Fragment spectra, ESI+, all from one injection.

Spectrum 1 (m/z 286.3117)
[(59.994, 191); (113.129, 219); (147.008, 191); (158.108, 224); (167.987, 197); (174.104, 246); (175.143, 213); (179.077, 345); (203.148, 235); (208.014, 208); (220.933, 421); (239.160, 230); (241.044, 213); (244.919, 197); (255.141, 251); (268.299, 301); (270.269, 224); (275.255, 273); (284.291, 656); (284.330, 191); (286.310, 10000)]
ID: Ion formula C18H40NO+; adduct and structure open. This scan alone may not settle the call. Observed at 7.2 min.

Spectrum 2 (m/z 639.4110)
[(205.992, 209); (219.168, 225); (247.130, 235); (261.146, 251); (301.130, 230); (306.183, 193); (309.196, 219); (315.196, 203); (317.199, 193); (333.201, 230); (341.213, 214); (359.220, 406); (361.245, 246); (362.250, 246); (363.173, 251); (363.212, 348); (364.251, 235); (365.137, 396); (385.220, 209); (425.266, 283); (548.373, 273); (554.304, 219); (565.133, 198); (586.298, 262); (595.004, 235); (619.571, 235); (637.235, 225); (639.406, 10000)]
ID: [M+Na]+ of C33H60O10; a weak lead is Nonoxynol-9, CCCCCCCCCc1ccc(OCCOCCOCCOCCOCCOCCOCCOCCOCCO)cc1 or something close to it. This ion alone may not settle the call. Observed at 6.8 min.
Annotated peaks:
301.130 C14H21O7+
317.199 C16H29O6+
333.201 C18H30NaO4+
359.220 C20H32NaO4+
363.212 C19H32NaO5+
639.406 precursor

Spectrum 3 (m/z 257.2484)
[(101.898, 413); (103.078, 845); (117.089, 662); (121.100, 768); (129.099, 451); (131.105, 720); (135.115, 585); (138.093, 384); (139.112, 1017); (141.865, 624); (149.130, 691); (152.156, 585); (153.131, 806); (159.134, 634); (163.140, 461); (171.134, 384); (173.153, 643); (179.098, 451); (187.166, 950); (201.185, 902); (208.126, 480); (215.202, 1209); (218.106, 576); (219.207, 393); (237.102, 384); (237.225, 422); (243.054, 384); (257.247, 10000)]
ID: Ion formula probably C16H33O2+. Observed at 9.0 min.

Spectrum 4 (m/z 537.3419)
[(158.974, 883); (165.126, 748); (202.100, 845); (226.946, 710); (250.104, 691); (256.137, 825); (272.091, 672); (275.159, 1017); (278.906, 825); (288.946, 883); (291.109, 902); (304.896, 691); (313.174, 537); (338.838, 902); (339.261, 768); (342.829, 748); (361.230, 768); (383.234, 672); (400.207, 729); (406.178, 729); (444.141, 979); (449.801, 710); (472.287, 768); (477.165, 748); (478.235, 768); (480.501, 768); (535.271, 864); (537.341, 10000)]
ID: Ion formula C28H50NaO8+; adduct and structure open. This ion alone may not settle the call. Observed at 6.2 min.

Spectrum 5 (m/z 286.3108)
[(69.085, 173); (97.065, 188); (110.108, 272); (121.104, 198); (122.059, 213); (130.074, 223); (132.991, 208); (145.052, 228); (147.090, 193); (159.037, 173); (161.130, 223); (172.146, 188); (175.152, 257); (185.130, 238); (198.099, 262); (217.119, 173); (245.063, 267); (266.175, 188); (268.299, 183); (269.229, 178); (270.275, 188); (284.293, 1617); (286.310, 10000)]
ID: Ion formula C18H40NO+; adduct and structure open. This scan alone may not settle the call. Observed at 9.3 min.

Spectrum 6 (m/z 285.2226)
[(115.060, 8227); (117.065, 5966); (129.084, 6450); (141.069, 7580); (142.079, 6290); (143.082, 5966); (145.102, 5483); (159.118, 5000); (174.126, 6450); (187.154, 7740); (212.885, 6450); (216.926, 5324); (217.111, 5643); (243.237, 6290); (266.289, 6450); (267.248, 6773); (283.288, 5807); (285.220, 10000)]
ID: Ion formula probably C20H29O+. This scan alone may not settle the call. Some main peaks are unassigned, so the spectrum may be mixed. Observed at 9.6 min.

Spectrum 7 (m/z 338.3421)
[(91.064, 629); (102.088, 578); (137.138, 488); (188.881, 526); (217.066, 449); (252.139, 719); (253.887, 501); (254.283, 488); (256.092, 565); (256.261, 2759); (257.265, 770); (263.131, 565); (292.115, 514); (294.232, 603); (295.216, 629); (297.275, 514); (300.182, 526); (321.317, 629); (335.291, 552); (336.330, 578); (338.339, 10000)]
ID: Ion formula probably C22H44NO+. Observed at 10.0 min.

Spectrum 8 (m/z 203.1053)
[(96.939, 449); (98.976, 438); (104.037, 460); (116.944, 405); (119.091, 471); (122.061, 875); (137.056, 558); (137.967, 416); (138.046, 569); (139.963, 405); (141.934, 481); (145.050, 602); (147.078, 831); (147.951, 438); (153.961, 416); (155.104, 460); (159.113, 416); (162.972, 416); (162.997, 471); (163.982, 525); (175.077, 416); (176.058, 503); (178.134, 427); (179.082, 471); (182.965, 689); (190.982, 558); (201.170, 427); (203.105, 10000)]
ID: Ion formula probably C11H16NaO2+. This ion alone may not settle the call. Observed at 3.5 min.

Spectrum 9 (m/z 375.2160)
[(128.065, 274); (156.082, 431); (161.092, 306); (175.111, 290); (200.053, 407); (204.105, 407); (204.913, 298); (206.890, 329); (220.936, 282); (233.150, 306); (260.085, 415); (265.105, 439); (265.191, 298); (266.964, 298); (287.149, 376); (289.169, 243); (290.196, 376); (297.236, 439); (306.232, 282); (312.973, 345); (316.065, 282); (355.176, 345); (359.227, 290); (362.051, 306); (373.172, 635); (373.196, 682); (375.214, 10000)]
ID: Ion formula probably C20H32NaO5+. This ion alone may not settle the call. Observed at 5.7 min.

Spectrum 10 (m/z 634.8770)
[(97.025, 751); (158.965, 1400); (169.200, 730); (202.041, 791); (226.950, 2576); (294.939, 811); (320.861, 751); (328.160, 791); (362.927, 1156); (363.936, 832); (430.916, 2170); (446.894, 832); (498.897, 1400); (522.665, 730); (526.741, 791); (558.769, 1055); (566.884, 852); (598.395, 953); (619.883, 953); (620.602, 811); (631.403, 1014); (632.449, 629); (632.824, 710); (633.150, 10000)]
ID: Likely inorganic or metal-containing ion. This scan alone may not settle the call. Observed at 9.9 min.

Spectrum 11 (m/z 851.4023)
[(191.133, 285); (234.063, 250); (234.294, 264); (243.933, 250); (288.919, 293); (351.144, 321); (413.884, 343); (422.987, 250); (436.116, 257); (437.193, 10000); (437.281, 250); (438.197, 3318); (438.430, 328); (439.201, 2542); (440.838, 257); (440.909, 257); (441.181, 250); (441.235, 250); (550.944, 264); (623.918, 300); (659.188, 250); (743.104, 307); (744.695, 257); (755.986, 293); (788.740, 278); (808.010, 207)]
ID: Ion formula probably C48H60NaO12+. This scan alone may not settle the call. Observed at 4.3 min.

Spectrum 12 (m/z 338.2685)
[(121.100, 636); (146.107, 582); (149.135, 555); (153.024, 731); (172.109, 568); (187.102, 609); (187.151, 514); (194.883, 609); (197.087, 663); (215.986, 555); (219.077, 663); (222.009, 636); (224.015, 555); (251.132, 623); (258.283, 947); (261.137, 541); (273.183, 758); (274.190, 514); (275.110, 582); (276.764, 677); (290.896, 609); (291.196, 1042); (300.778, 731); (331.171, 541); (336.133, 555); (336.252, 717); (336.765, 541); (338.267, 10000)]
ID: Ion formula probably C20H36NO3+. This scan alone may not settle the call. Observed at 5.9 min.

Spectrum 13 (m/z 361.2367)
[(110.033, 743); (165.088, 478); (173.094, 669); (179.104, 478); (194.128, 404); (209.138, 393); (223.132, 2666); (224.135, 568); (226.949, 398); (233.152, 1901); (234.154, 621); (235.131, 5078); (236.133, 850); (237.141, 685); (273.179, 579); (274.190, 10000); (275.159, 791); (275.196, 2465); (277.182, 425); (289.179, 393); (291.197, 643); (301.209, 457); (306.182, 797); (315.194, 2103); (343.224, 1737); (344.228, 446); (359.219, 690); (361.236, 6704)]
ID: C20H34NaO4+; most likely C20H34O4 as [M+Na]+. No structure assigned. Observed at 7.7 min.
Annotated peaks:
165.088 C8H14NaO2+
173.094 C10H14NaO+
179.104 C9H16NaO2+
275.159 C15H24NaO3+ loss of C5H10O
277.182 C17H25O3+ loss of C3H9NaO
291.197 C18H27O3+ loss of C2H7NaO
315.194 C18H28NaO3+ loss of C2H6O
343.224 C20H32NaO3+ loss of H2O
361.236 precursor

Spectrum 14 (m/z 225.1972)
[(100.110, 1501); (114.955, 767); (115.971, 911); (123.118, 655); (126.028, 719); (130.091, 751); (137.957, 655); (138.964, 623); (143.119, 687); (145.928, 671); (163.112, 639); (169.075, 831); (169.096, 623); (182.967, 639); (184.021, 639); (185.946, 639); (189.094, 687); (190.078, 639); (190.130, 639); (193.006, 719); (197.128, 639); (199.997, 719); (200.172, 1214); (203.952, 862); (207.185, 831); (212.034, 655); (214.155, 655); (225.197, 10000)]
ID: [M+H]+ of C13H24N2O; best candidate, uncertain: Dicyclohexylurea, O=C(NC1CCCCC1)NC1CCCCC1. Observed at 3.7 min.

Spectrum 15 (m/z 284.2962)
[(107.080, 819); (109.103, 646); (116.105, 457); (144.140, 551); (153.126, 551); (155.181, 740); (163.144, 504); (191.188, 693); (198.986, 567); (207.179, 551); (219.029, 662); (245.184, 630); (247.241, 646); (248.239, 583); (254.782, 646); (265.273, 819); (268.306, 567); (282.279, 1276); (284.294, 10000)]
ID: Ion formula probably C18H38NO+. Observed at 9.3 min.

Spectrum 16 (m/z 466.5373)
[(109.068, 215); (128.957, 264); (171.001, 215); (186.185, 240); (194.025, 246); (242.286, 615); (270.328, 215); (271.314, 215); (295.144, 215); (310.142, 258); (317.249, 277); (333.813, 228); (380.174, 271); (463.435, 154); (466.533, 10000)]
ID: Ion formula probably C32H68N+. This scan alone may not settle the call. Observed at 9.6 min.

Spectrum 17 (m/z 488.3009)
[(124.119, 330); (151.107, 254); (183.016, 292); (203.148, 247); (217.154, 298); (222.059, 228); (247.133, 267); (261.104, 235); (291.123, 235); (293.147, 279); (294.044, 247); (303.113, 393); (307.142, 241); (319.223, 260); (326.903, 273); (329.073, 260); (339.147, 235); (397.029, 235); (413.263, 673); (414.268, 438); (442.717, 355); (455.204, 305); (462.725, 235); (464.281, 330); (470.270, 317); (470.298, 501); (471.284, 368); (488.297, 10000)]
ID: Ion formula probably C26H43NNaO6+. This scan alone may not settle the call. Observed at 3.3 min.

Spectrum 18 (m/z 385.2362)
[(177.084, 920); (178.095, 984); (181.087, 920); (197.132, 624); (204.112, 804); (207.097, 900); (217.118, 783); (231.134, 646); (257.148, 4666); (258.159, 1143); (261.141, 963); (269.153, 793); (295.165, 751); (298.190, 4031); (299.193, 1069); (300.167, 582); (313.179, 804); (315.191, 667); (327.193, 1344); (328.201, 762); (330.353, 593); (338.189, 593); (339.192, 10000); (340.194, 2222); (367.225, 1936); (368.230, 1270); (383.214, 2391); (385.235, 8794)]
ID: Ion formula probably C22H34NaO4+. Observed at 7.6 min.
Annotated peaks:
181.087 C10H13O3+
207.097 C10H16NaO3+
217.118 C12H18NaO2+
231.134 C13H20NaO2+
257.148 C15H22NaO2+
269.153 C16H22NaO2+
295.165 C18H24NaO2+ loss of C4H10O2
315.191 C18H28NaO3+ loss of C4H6O
339.192 C20H28NaO3+ loss of C2H6O
367.225 C22H32NaO3+ loss of H2O
385.235 precursor

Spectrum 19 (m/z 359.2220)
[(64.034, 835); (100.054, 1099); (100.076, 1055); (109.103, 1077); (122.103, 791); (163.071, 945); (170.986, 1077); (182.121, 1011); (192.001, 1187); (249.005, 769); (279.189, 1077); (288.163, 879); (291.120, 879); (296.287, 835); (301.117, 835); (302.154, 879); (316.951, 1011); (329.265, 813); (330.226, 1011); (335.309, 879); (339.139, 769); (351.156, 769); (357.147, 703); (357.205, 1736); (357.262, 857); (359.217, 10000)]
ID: Ion formula C20H32NaO4+; adduct and structure open. This scan alone may not settle the call. Observed at 6.7 min.

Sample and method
Species: Cyanobacteria
Mass spectrometer: maXis
Preparation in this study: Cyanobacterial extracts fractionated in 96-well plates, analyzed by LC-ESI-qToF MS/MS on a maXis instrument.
Run details: method: LC-ESI-qToF MS/MS, maXis
Title: Cyanobacteria
